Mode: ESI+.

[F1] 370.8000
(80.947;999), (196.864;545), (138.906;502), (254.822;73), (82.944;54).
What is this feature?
Reads as inorganic or metal-containing ion. Elutes at 0.6 min.

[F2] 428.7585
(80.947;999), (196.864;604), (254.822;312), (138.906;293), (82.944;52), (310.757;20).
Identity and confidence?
Reads as inorganic or metal-containing ion. Elutes at 0.6 min.

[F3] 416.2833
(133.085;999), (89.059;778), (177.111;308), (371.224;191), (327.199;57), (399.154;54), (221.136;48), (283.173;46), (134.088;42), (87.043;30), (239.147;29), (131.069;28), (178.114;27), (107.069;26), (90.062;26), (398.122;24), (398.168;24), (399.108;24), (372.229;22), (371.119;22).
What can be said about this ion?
Ion C18H42NO9+, likely [M+NH4]+ of C18H38O9; structure open. Class: Organooxygen compounds. Elutes at 2.9 min.
Peaks:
- 89.059 = C4H9O2+
- 133.085 = C6H13O3+
- 177.111 = C8H17O4+
- 221.136 = C10H21O5+
- 283.173 = C12H27O7+
- 327.199 = C14H31O8+ (C4H11NO lost)
- 371.224 = C16H35O9+ (C2H7N lost)
Chance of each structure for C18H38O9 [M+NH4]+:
- 3,6,9,12,15,18,21,24-octaoxahexacosan-1-ol, CCOCCOCCOCCOCCOCCOCCOCCOCCO (0.41)
- other (0.59)

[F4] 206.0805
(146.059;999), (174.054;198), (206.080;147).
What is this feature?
Ion C11H12NO3+, likely [M+H]+ of C11H11NO3; structure open. Elutes at 4.6 min.
Peaks:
- 146.059 = C9H8NO+ (C2H4O2 lost)
- 174.054 = C10H8NO2+ (CH4O lost)
- 206.080 = C11H12NO3+ (precursor)

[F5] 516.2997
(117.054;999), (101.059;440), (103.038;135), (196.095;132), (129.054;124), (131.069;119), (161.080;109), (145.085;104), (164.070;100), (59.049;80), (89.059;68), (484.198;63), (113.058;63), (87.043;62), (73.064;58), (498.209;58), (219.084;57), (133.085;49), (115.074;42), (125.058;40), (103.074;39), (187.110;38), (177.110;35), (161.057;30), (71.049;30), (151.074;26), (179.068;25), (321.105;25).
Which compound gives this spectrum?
Best ion formula, uncertain: C22H46NO12+. Elutes at 5.7 min.
Peaks:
- 59.049 = C3H7O+
- 73.064 = C4H9O+
- 87.043 = C4H7O2+
- 89.059 = C4H9O2+
- 101.059 = C5H9O2+
- 103.038 = C4H7O3+
- 113.058 = C6H9O2+
- 115.074 = C6H11O2+
- 117.054 = C5H9O3+
- 129.054 = C6H9O3+
- 131.069 = C6H11O3+
- 133.085 = C6H13O3+
- 145.085 = C7H13O3+
- 161.080 = C7H13O4+
- 164.070 = C9H10NO2+
- 196.095 = C10H14NO3+
- 219.084 = C9H15O6+

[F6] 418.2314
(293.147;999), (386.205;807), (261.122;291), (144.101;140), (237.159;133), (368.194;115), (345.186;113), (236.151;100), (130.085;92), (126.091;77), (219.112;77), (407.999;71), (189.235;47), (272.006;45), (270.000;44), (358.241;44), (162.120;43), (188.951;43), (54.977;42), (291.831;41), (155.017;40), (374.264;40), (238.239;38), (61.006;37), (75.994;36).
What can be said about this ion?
Mass differences fit CH4O to 386.205. Low-mass fragments fit 144.101 C7H14NO2+, 130.085 C6H12NO2+. Elutes at 5.9 min.

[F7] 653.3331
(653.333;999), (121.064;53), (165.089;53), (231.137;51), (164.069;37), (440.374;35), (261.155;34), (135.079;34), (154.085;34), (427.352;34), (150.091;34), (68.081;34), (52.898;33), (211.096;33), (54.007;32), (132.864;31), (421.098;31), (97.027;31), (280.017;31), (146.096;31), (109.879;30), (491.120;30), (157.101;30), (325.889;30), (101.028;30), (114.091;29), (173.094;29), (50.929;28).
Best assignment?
Best ion formula, uncertain: C28H54NaO15+. Another ion of the same compound would help confirm this. Elutes at 6.0 min.

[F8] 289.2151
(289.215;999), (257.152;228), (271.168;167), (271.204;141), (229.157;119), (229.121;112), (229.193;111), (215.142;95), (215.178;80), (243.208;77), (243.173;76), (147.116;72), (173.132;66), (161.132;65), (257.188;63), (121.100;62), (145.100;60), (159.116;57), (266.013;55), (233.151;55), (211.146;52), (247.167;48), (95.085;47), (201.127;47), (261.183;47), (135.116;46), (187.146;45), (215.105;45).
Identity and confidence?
The ion is C19H29O2+. Elutes at 9.3 min.
Peaks:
- 95.085 = C7H11+
- 121.100 = C9H13+
- 135.116 = C10H15+
- 145.100 = C11H13+
- 147.116 = C11H15+
- 159.116 = C12H15+
- 161.132 = C12H17+
- 173.132 = C13H17+
- 187.146 = C14H19+
- 201.127 = C14H17O+ (C5H12O lost)
- 211.146 = C16H19+ (C3H10O2 lost)
- 215.142 = C15H19O+ (C4H10O lost)
- 215.178 = C16H23+ (C3H6O2 lost)
- 229.157 = C16H21O+ (C3H8O lost)
- 229.193 = C17H25+ (C2H4O2 lost)
- 233.151 = C15H21O2+ (C4H8 lost)
- 243.173 = C17H23O+ (C2H6O lost)
- 243.208 = C18H27+ (CH2O2 lost)
- 247.167 = C16H23O2+ (C3H6 lost)
- 257.188 = C18H25O+ (CH4O lost)
- 261.183 = C17H25O2+ (C2H4 lost)
- 271.204 = C19H27O+ (H2O lost)
- 289.215 = C19H29O2+ (precursor)

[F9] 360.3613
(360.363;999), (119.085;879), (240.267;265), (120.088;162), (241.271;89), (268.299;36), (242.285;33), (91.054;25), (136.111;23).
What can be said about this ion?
Candidate ion formulas, none certain: C25H46N+ (50% of fragment height). Under C25H46N+: fragment formulas: 268.299 C18H38N+, 240.267 C16H34N+, 119.085 C9H11+. Elutes at 9.5 min.

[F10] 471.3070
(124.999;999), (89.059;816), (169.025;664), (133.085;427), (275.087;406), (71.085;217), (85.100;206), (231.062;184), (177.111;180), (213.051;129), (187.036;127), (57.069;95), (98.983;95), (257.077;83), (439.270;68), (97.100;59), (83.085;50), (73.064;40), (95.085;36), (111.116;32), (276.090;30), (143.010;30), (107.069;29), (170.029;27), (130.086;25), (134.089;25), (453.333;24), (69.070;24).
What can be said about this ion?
Likely CCCCCCCCCCCCCCOCCOCCOCCOCCOP(=O)(O)O or a close isomer (C22H47O8P, [M+H]+). Elutes at 10.5 min.
Peaks:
- 57.069 = C4H9+
- 71.085 = C5H11+
- 83.085 = C6H11+
- 85.100 = C6H13+
- 89.059 = C4H9O2+
- 97.100 = C7H13+
- 98.983 = H4O4P+
- 124.999 = C2H6O4P+
- 133.085 = C6H13O3+
- 169.025 = C4H10O5P+
- 177.111 = C8H17O4+
- 187.036 = C4H12O6P+
- 213.051 = C6H14O6P+
- 231.062 = C6H16O7P+
- 257.077 = C8H18O7P+
- 275.087 = C8H20O8P+
Chance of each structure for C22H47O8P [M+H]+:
- CCCCCCCCCCCCCCOCCOCCOCCOCCOP(=O)(O)O (0.72)
- other (0.28)

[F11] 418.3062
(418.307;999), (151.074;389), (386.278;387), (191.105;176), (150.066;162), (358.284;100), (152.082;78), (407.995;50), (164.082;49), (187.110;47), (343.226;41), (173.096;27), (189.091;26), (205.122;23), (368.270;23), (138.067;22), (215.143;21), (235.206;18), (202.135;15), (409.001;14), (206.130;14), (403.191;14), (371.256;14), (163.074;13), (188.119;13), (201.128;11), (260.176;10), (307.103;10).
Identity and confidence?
Mass differences fit CH4O to 386.278, C2H4O2 to 358.284. Low-mass fragments fit 151.074 C9H11O2+. Candidate ion formulas, none certain: C22H45NO4P+ (69% of fragment height). Elutes at 10.8 min.

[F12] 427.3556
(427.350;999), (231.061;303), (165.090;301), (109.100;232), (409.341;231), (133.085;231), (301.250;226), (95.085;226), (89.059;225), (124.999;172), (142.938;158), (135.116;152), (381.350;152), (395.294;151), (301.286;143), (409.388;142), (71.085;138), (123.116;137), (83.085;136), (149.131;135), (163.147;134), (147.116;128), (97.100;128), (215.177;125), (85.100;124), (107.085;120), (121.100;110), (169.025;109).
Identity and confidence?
Best ion formula, uncertain: C29H47O2+. Elutes at 11.4 min.
Peaks:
- 71.085 = C5H11+
- 83.085 = C6H11+
- 85.100 = C6H13+
- 95.085 = C7H11+
- 97.100 = C7H13+
- 107.085 = C8H11+
- 109.100 = C8H13+
- 121.100 = C9H13+
- 123.116 = C9H15+
- 135.116 = C10H15+
- 147.116 = C11H15+
- 149.131 = C11H17+
- 163.147 = C12H19+
- 165.090 = C10H13O2+
- 215.177 = C16H23+
- 301.250 = C21H33O+
- 301.286 = C22H37+
- 381.350 = C28H45+ (CH2O2 lost)
- 427.350 = C29H47O2+ (precursor)

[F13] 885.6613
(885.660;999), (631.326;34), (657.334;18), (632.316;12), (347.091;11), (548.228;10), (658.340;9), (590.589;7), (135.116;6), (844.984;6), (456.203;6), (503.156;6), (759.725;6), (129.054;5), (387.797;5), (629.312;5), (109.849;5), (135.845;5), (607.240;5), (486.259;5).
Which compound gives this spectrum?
Low-mass fragments fit 135.116 C10H15+, 129.054 C6H9O3+. Elutes at 11.6 min.

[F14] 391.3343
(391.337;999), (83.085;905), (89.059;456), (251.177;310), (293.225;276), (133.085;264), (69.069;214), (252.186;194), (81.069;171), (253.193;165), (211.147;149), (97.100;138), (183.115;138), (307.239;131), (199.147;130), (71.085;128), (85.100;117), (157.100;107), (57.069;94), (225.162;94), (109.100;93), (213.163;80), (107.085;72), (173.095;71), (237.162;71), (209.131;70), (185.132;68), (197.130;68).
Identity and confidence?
Low-mass fragments fit 157.100 C12H13+, 133.085 C6H13O3+, 109.100 C8H13+, 107.085 C8H11+, 97.100 C7H13+, 89.059 C4H9O2+, 85.100 C6H13+, 83.085 C6H11+, 81.069 C6H9+, 71.085 C5H11+, 69.069 C5H9+, 57.069 C4H9+. Possible markers: 133.085 (polyethylene glycol unit), 89.059 (polyethylene glycol unit). Elutes at 11.7 min.

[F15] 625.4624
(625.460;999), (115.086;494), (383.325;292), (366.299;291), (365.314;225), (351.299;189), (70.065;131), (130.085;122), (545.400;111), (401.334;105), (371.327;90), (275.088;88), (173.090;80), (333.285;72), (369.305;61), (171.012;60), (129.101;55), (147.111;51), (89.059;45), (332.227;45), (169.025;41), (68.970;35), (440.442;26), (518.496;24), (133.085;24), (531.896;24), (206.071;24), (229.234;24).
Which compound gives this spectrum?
Low-mass fragments fit 173.090 C7H13N2O3+, 147.111 C6H15N2O2+, 130.085 C6H12NO2+, 129.101 C6H13N2O+, 115.086 C5H11N2O+, 70.065 C4H8N+. Possible markers: 70.065 (proline immonium). Elutes at 12.1 min.

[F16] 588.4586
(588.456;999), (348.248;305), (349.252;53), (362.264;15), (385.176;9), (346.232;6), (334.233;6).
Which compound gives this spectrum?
Ion C34H63NNaO5+, likely [M+Na]+ of C34H63NO5; structure open. Class: Carboxylic acids and derivatives. Elutes at 13.0 min.
Peaks:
- 348.248 = C19H35NNaO3+
- 362.264 = C20H37NNaO3+
- 588.456 = C34H63NNaO5+ (precursor)
Chance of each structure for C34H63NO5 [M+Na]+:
- CC(C)CCCCCCCC=CCCC(=O)OC(CCCCCCCCCCCC(C)C)CC(=O)NCC(=O)O (0.30)
- CCCCCC=CCCCCCCCC(=O)OC(CCCCCCCC)CCCCCCCC(=O)NCC(=O)O (0.14)
- 2-[9-[(Z)-tetradec-9-enoyl]oxyoctadecanoylamino]acetic acid, CCCCC=CCCCCCCCC(=O)OC(CCCCCCCCC)CCCCCCCC(=O)NCC(=O)O (0.03)
- other (0.53)

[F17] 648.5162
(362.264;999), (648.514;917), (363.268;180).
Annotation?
Best ion formula, uncertain: C37H71NNaO6+. Elutes at 13.8 min.
Peaks:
- 362.264 = C20H37NNaO3+
- 648.514 = C37H71NNaO6+ (precursor)

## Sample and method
Source given for the study: environmental samples
Instrument: LTQ Orbitrap Elite
Material: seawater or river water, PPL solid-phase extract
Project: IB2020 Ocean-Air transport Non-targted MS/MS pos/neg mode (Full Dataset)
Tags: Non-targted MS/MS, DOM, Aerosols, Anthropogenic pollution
